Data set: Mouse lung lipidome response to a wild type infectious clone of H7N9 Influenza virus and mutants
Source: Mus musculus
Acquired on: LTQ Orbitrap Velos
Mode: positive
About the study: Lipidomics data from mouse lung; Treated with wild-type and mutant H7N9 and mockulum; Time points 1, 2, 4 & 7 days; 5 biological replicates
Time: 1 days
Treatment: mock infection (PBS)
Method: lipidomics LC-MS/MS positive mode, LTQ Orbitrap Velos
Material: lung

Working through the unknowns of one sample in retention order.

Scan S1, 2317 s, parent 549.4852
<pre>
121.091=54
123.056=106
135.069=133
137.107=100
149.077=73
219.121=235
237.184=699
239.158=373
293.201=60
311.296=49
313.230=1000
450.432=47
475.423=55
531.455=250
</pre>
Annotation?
Composition C35H65O4+; not identified further. A better scan would help confirm this. Some main peaks are unassigned, so the spectrum may be mixed.

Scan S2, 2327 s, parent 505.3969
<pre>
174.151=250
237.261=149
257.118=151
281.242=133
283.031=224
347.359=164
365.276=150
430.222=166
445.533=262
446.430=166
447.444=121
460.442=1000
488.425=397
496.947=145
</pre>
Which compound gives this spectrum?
Ion formula probably C30H53N2O4+. A better scan would help confirm this. Some main peaks are unassigned, so the spectrum may be mixed.

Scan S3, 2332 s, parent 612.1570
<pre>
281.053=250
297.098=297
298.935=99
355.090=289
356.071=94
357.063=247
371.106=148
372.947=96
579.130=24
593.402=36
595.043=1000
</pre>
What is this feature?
Reads as siloxane background ion. A better scan would help confirm this.

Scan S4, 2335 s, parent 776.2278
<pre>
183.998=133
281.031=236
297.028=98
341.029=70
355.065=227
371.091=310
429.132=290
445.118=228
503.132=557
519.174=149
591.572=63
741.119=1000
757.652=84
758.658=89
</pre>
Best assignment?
Reads as siloxane background ion. A better scan would help confirm this.

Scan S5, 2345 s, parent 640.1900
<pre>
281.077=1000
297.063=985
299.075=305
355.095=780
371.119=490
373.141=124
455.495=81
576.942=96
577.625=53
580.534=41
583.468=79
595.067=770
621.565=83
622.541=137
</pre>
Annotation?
Reads as siloxane background ion. A better scan would help confirm this.

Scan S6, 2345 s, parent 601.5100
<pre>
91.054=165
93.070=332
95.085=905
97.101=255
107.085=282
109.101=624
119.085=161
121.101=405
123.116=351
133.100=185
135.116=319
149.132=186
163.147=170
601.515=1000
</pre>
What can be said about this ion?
Low-mass fragments fit 163.147 C12H19+, 149.132 C11H17+, 135.116 C10H15+, 133.100 C10H13+, 123.116 C9H15+, 121.101 C9H13+, 119.085 C9H11+, 109.101 C8H13+, 107.085 C8H11+, 97.101 C7H13+, 95.085 C7H11+, 93.070 C7H9+, 91.054 C7H7+. Tentative formulas, best first: C34H69N2O6+ 0.47. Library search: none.

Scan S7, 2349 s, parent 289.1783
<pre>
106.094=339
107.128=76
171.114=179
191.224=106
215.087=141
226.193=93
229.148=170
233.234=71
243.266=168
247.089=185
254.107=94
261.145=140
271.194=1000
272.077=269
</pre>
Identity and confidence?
Ion formula probably C18H25O3+. A better scan would help confirm this. Some main peaks are unassigned, so the spectrum may be mixed.

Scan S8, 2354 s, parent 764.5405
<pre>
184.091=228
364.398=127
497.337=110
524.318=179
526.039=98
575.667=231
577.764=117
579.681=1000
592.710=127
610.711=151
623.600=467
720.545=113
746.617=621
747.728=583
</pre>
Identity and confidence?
Ion formula probably C40H79NO10P+. A better scan would help confirm this. Some main peaks are unassigned, so the spectrum may be mixed.

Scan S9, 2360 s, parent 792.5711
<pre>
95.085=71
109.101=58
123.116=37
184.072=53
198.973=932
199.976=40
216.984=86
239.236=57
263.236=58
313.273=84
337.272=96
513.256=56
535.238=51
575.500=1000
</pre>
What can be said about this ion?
Ion formula probably C42H83NO10P+.
Annotated peaks: 575.500 = C37H67O4+ | 337.272 = C21H37O3+ | 313.273 = C19H37O3+ | 263.236 = C18H31O+ | 239.236 = C16H31O+ | 184.072 = C5H15NO4P+ | 109.101 = C8H13+ | 95.085 = C7H11+

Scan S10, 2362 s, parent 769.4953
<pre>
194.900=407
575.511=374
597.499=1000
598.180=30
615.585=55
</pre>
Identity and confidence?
Ion formula probably C40H75NaO10P+.
Annotated peaks: 597.499 = C36H70O4P+

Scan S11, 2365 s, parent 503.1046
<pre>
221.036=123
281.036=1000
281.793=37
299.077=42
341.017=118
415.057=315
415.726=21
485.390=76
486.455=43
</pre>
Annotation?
Reads as siloxane background ion. A better scan would help confirm this.

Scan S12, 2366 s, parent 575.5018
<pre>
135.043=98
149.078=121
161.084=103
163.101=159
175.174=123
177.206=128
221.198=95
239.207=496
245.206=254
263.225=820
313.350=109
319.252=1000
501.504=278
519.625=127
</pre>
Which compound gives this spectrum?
Composition C37H67O4+; not identified further. A better scan would help confirm this. Some main peaks are unassigned, so the spectrum may be mixed.

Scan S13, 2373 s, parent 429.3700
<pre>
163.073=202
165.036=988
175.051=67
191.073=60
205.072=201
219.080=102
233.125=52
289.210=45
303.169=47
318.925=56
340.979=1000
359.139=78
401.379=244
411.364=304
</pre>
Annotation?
Composition C29H49O2+; not identified further. A better scan would help confirm this. Some main peaks are unassigned, so the spectrum may be mixed.

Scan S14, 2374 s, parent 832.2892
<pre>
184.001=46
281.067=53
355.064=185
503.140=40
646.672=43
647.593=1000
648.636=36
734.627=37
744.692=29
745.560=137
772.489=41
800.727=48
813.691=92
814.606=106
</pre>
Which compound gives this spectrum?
Reads as siloxane background ion. A better scan would help confirm this.

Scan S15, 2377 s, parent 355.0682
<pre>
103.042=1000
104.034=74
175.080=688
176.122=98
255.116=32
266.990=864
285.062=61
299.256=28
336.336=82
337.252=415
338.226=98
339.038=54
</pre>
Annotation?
Reads as siloxane background ion. A better scan would help confirm this.

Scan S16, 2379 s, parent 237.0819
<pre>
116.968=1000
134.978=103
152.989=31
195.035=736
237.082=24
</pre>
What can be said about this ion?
Reads as calcium adduct ion (CaC8H21O3S+).

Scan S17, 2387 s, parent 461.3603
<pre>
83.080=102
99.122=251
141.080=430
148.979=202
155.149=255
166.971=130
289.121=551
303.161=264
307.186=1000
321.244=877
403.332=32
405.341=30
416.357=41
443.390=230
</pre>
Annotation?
Composition C29H49O4+; not identified further. A better scan would help confirm this. Some main peaks are unassigned, so the spectrum may be mixed.

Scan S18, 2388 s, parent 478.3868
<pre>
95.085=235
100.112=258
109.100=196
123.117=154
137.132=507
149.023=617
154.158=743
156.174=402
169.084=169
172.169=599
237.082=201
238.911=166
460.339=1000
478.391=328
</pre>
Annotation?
Ion formula probably C29H52NO4+. A better scan would help confirm this.
Annotated peaks: 478.391 = precursor | 172.169 = C10H22NO+ | 156.174 = C10H22N+ | 154.158 = C10H20N+ | 149.023 = C8H5O3+ | 137.132 = C10H17+ | 123.117 = C9H15+ | 109.100 = C8H13+ | 100.112 = C6H14N+ | 95.085 = C7H11+

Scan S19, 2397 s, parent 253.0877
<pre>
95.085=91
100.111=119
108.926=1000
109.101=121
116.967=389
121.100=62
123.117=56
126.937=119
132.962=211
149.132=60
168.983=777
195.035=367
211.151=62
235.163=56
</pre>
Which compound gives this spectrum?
Low-mass fragments fit 149.132 C11H17+, 123.117 C9H15+, 121.100 C9H13+, 109.101 C8H13+, 95.085 C7H11+. No confident formula. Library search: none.

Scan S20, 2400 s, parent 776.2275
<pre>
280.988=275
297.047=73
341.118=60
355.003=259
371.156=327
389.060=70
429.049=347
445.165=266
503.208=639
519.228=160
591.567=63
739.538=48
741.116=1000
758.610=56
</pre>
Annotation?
Reads as siloxane background ion. A better scan would help confirm this.

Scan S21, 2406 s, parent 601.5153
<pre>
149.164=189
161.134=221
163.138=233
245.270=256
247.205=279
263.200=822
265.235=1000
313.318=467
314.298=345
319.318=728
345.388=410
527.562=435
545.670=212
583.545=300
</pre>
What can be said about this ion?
Ion formula probably C39H69O4+.

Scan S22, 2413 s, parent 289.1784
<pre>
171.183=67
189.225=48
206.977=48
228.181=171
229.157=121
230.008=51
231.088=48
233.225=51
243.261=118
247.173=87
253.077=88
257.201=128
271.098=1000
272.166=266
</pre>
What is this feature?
Ion formula probably C18H25O3+. A better scan would help confirm this. Some main peaks are unassigned, so the spectrum may be mixed.

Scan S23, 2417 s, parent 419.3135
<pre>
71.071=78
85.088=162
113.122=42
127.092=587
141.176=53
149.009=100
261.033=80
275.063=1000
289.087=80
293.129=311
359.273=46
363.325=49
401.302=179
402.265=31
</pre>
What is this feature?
Composition C26H43O4+; not identified further. A better scan would help confirm this. Some main peaks are unassigned, so the spectrum may be mixed.

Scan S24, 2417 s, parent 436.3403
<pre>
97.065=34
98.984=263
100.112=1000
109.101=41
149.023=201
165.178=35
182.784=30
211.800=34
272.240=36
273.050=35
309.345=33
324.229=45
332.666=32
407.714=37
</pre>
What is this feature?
Tentative formulas, best first: C26H46NO4+ 0.66. If right, neutral C26H45NO4, [M+H]+. If C26H46NO4+: fragment formulas: 149.023 C8H5O3+, 109.101 C8H13+, 100.112 C6H14N+. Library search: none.

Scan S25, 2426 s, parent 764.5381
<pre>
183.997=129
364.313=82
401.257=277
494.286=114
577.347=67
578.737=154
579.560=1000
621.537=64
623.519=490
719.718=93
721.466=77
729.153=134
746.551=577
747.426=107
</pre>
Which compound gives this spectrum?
Ion formula probably C40H79NO10P+.

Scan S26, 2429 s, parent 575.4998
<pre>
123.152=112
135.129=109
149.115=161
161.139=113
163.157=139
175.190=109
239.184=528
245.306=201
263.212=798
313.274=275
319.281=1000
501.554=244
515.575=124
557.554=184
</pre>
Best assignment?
Composition C37H67O4+; not identified further. A better scan would help confirm this. Some main peaks are unassigned, so the spectrum may be mixed.

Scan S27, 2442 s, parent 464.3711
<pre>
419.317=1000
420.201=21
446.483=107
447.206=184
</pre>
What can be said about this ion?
Composition C28H50NO4+; not identified further. A better scan would help confirm this.

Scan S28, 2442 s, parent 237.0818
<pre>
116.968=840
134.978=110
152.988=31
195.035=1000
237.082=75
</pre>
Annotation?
Reads as calcium adduct ion (CaC8H21O3S+).

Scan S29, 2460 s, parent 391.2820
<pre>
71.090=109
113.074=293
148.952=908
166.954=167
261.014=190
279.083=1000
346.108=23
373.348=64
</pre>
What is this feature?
Ion formula probably C24H39O4+. A better scan would help confirm this. Some main peaks are unassigned, so the spectrum may be mixed.
